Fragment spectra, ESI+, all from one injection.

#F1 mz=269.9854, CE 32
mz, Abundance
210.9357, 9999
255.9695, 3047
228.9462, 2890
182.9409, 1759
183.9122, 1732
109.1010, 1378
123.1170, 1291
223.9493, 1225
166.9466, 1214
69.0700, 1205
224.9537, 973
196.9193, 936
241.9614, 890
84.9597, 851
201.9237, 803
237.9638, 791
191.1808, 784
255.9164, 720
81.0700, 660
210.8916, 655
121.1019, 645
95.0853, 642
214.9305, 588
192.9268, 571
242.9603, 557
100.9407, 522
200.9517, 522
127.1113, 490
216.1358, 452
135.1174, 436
Reads as inorganic or metal-containing ion. RT 869 s.

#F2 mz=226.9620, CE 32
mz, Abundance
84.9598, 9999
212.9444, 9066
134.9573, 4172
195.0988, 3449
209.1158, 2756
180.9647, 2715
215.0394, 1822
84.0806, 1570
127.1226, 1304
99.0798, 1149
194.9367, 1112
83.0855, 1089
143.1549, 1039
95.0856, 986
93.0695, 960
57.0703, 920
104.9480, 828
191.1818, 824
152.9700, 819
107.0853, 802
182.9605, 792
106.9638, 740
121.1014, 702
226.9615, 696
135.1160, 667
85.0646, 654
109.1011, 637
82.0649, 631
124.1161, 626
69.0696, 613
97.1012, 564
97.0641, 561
No annotation. The spectrum may be mixed. RT 869 s.

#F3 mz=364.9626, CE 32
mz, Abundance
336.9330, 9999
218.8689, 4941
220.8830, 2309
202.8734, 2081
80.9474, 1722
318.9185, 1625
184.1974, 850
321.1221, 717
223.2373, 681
Reads as inorganic or metal-containing ion. The spectrum may be mixed. RT 869 s.

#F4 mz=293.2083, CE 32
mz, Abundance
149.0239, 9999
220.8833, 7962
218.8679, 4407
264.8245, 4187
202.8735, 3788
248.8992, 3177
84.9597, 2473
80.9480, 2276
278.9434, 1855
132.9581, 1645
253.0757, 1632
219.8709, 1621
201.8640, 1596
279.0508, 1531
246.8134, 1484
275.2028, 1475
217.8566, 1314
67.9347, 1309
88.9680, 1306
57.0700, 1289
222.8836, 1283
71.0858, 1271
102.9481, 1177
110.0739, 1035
Reads as inorganic or metal-containing ion. The spectrum may be mixed. RT 869 s.

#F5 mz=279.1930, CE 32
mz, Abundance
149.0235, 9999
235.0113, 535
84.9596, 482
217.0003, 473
Ion formula C15H28NaO3+; adduct and structure open. Another ion of the same compound would help confirm this. The spectrum may be mixed. RT 870 s.

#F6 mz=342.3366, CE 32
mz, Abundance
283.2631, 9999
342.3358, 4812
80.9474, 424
[M]+ of C21H44NO2; a weak lead is hexadecanoylcholine, CCCCCCCCCCCCCCCC(=O)OCC[N+](C)(C)C or something close to it. RT 870 s.
Peak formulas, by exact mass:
342.3358 precursor
283.2631 C18H35O2+ (loss of C3H9N)
Ranked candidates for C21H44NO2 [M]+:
41% hexadecanoylcholine, CCCCCCCCCCCCCCCC(=O)OCC[N+](C)(C)C
59% none of these

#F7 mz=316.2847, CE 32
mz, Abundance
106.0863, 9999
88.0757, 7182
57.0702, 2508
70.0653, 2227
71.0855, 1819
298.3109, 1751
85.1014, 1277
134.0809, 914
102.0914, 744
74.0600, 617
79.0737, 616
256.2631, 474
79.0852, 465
Likely formula C18H37NO3 ([M+H]+, ion C18H38NO3+). The spectrum may be mixed. RT 870 s.
Peak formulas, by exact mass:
256.2631 C16H34NO+ (loss of C2H4O2)
134.0809 C5H12NO3+
106.0863 C4H12NO2+
102.0914 C5H12NO+
88.0757 C4H10NO+
85.1014 C6H13+
74.0600 C3H8NO+
71.0855 C5H11+
70.0653 C4H8N+
57.0702 C4H9+
Ranked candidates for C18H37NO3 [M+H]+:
25% N,N-bis(2-hydroxyethyl)tetradecanamide, CCCCCCCCCCCCCC(=O)N(CCO)CCO
75% none of these

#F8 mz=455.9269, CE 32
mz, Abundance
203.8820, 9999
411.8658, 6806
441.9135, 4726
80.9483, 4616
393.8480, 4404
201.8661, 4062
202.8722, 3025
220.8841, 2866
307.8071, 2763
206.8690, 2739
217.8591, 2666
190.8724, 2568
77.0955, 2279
Reads as inorganic or metal-containing ion. RT 870 s.

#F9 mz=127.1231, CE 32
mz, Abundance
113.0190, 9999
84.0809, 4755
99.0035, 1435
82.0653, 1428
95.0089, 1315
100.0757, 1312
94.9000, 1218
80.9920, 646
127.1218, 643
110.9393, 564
Best ion formula, uncertain: C7H15N2+. This spectrum alone may not be enough to confirm it. Some main peaks are unassigned, so the spectrum may be mixed. The spectrum may be mixed. RT 870 s.

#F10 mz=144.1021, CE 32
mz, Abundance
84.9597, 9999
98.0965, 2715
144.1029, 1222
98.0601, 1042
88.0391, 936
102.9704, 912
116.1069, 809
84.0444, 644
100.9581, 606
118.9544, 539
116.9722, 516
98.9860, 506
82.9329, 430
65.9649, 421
Ion formula C7H14NO2+; adduct and structure open. Some main peaks are unassigned, so the spectrum may be mixed. RT 871 s.

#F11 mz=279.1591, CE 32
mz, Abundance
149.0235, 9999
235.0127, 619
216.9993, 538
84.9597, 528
Likely formula C16H22O4 ([M+H]+, ion C16H23O4+). Likely class: Benzene and substituted derivatives. RT 871 s.
Peak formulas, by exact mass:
149.0235 C8H5O3+
Ranked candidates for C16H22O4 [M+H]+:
36% Dibutyl phthalate, CCCCOC(=O)c1ccccc1C(=O)OCCCC
17% O=C1CCC2(CC1)OOC1(O2)C2CC3CC(C2)CC1C3
7% Butyl isobutyl phthalate, CCCCOC(=O)c1ccccc1C(=O)OCC(C)C
5% Diisobutyl phthalate, CC(C)COC(=O)c1ccccc1C(=O)OCC(C)C
5% Octyl hydrogen phthalate, CCCCCCCCOC(=O)c1ccccc1C(=O)O
30% none of these

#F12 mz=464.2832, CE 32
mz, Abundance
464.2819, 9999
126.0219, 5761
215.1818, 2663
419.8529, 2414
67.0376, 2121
[M+H-H2O]+ of C26H43NO5S; a weak lead is CC(CCC(=O)NCCS(=O)(=O)O)C1CCC2C3CC=C4CC(O)CCC4(C)C3CCC12C or something close to it. RT 871 s.

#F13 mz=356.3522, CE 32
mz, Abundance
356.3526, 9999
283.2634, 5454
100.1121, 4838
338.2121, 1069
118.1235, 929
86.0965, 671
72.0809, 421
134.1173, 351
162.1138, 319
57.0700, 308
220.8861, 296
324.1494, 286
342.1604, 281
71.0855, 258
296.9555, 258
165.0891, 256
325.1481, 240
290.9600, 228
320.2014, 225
Likely 2-(diethylamino)ethyl hexadecanoate, CCCCCCCCCCCCCCCC(=O)OCCN(CC)CC or a close isomer (C22H45NO2, [M+H]+). RT 871 s.
Peak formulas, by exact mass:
356.3526 precursor
283.2634 C18H35O2+ (loss of C4H11N)
134.1173 C6H16NO2+
118.1235 C6H16NO+
100.1121 C6H14N+
86.0965 C5H12N+
72.0809 C4H10N+
71.0855 C5H11+
57.0700 C4H9+
Ranked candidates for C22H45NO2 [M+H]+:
71% 2-(diethylamino)ethyl hexadecanoate, CCCCCCCCCCCCCCCC(=O)OCCN(CC)CC
29% none of these

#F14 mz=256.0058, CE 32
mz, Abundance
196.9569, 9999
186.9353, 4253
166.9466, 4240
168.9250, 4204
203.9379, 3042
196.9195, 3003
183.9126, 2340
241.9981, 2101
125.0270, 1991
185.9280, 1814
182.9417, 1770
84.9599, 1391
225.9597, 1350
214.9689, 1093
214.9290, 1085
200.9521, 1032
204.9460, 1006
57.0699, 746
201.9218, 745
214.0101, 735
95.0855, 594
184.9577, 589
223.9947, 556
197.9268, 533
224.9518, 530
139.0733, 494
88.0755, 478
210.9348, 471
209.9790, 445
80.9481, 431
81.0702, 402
Reads as inorganic or metal-containing ion. RT 872 s.

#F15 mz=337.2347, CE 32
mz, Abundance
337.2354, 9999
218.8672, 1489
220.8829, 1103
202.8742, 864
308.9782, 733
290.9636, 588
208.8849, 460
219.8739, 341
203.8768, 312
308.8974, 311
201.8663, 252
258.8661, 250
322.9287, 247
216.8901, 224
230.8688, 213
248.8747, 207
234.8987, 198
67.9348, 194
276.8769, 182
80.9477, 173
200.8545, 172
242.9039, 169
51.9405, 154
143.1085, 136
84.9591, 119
Ion formula C18H34NaO4+; adduct and structure open. Another ion of the same compound would help confirm this. The spectrum may be mixed. RT 872 s.

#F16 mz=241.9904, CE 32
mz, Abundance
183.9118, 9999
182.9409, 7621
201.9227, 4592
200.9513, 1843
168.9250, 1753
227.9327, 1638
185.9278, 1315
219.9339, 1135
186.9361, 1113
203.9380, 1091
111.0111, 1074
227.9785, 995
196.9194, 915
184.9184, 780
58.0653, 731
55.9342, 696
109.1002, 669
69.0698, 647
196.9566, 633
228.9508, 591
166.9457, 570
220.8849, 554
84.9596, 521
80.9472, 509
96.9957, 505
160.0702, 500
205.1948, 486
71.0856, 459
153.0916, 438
Reads as inorganic or metal-containing ion. RT 872 s.

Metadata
Source: Homo sapiens
Mass spectrometer: Thermo Q Exactive HF-X Orbitrap
Study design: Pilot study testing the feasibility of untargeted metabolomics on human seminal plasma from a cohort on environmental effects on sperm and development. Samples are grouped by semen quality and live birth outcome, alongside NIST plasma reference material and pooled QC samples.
Material: seminal plasma
Clinical group: low semen quality
Birth outcome: Live birth
Run details: seminal quality: LSQ
Title: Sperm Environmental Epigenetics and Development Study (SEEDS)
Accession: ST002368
